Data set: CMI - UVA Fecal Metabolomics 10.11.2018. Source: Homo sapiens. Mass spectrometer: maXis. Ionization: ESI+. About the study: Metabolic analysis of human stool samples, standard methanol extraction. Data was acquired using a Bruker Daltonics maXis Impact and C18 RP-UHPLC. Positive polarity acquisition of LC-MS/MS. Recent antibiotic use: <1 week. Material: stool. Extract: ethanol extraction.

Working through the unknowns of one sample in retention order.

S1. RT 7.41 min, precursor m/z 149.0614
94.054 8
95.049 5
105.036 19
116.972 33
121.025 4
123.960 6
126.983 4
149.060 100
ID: Composition C9H9O2+; not identified further. This scan alone may not settle the call.

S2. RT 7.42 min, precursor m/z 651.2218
83.084 4
87.044 14
99.042 4
99.082 3
108.087 6
133.054 3
133.929 3
137.101 4
160.144 3
166.129 5
173.127 4
200.030 4
210.089 3
215.004 4
219.101 3
228.910 3
233.184 4
251.183 4
272.117 4
303.047 4
337.065 4
337.107 100 C18H18NaO5+
337.171 4
338.112 29
339.105 5 C23H15O3+
409.247 4
413.263 4
435.169 3
486.021 4
538.383 4
550.678 4
559.477 4
563.364 5
621.419 8
648.428 7
649.439 5
ID: Composition C36H36NaO10+; not identified further. This scan alone may not settle the call. Confidence 0.96.

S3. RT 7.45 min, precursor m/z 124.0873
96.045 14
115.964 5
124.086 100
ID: Ion formula probably C6H10N3+. This scan alone may not settle the call.

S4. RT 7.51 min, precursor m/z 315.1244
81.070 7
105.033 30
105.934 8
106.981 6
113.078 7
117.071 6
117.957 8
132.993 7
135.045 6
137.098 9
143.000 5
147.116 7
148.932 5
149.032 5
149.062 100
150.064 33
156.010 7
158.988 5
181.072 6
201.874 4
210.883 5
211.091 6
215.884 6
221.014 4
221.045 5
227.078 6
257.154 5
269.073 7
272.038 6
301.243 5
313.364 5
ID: Ion formula probably C18H19O5+. Much of the strong signal is not assigned to this ion.

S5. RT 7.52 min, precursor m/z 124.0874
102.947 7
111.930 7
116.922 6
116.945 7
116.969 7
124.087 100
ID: Ion formula probably C6H10N3+.

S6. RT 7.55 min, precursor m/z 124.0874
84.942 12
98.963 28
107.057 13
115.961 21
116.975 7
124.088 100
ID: Ion C6H10N3+, likely [M+H]+ of C6H9N3; structure open.

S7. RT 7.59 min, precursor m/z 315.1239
86.107 5
95.017 6
97.064 5
105.034 34 C7H5O+
113.079 8
115.969 7
117.072 6
123.085 8
137.027 6
149.061 100 C9H9O2+
150.066 11
153.022 4
156.979 3
161.974 7
179.987 7
183.032 6
183.102 6 C10H15O3+
185.971 3
201.892 5
209.007 6
209.174 3
219.884 6
259.126 7
266.924 3
267.047 6
269.887 6
277.104 4
293.138 4
295.232 3
296.169 6
ID: [M+H]+ of C18H18O5; probably Diethylene glycol dibenzoate, O=C(OCCOCCOC(=O)c1ccccc1)c1ccccc1 or a near isomer. Confidence 0.75.
Possible structures for C18H18O5 [M+H]+ (probability): 0.43 Diethylene glycol dibenzoate, O=C(OCCOCCOC(=O)c1ccccc1)c1ccccc1 | 0.57 not listed

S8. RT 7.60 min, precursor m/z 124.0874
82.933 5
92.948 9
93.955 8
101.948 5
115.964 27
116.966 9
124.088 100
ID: Ion formula probably C6H10N3+. This scan alone may not settle the call.

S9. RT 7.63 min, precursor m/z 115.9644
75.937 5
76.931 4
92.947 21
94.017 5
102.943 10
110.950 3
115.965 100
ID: Reads as inorganic or metal-containing ion. Confidence 0.80.

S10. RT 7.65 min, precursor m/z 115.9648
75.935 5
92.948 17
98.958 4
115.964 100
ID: Reads as inorganic or metal-containing ion. This scan alone may not settle the call. Confidence 0.78.

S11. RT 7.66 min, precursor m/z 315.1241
77.004 5
77.040 6
105.034 11 C7H5O+
115.962 3
121.067 8
144.999 8
149.060 100 C9H9O2+
150.066 12
156.956 3
163.008 4
167.146 6
171.984 5
227.815 5
244.893 7
251.914 4
252.979 5
270.883 4
277.876 5
291.258 5
292.958 7
ID: Tentatively Diethylene glycol dibenzoate, O=C(OCCOCCOC(=O)c1ccccc1)c1ccccc1 (C18H18O5, [M+H]+). This scan alone may not settle the call. Confidence 0.62.
Possible structures for C18H18O5 [M+H]+ (probability): 0.62 Diethylene glycol dibenzoate, O=C(OCCOCCOC(=O)c1ccccc1)c1ccccc1 | 0.38 not listed

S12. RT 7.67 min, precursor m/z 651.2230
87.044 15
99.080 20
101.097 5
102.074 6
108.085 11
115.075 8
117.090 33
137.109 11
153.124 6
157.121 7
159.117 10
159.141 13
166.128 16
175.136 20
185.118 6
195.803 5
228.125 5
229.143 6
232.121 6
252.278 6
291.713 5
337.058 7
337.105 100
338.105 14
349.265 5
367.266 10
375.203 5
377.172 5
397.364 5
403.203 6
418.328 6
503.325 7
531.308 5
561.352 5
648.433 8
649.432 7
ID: Ion formula probably C36H36NaO10+.

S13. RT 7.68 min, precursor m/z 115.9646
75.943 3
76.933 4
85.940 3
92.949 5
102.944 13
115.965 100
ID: Reads as inorganic or metal-containing ion. Confidence 0.65.

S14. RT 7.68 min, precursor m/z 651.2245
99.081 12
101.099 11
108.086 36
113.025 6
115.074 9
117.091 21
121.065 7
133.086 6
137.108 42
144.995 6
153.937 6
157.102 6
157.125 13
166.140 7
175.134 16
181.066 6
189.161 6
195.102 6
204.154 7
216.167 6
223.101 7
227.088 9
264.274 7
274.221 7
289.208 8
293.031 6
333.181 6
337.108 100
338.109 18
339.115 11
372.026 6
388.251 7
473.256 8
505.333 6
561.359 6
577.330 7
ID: Ion formula probably C36H36NaO10+. This scan alone may not settle the call.

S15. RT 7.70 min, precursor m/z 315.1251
77.009 5
105.032 27
105.950 12
107.050 12 C7H7O+
115.967 9
125.076 13
135.085 10
137.100 10
149.060 100 C9H9O2+
151.067 6
152.997 10
176.001 9
200.041 7
202.123 11
207.104 10
209.015 8
225.055 7 C14H9O3+
226.041 12
269.303 13
294.287 3
ID: Tentatively Diethylene glycol dibenzoate, O=C(OCCOCCOC(=O)c1ccccc1)c1ccccc1 (C18H18O5, [M+H]+). This scan alone may not settle the call. Confidence 0.62.
Possible structures for C18H18O5 [M+H]+ (probability): 0.62 Diethylene glycol dibenzoate, O=C(OCCOCCOC(=O)c1ccccc1)c1ccccc1 | 0.38 not listed

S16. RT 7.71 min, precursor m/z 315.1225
76.932 6
77.042 7
95.050 6 C6H7O+
101.062 10
105.033 16
106.036 3
107.058 5
109.105 11
113.082 6
117.961 3
147.116 5
149.061 100 C9H9O2+
150.066 6
151.151 3
161.130 5
175.031 6
221.117 5
224.144 6
249.115 6 C14H17O4+
249.894 4
270.192 5
274.877 4
294.910 3
305.092 4
313.166 3
ID: Tentatively Diethylene glycol dibenzoate, O=C(OCCOCCOC(=O)c1ccccc1)c1ccccc1 (C18H18O5, [M+H]+). This scan alone may not settle the call. Confidence 0.61.
Possible structures for C18H18O5 [M+H]+ (probability): 0.61 Diethylene glycol dibenzoate, O=C(OCCOCCOC(=O)c1ccccc1)c1ccccc1 | 0.39 not listed
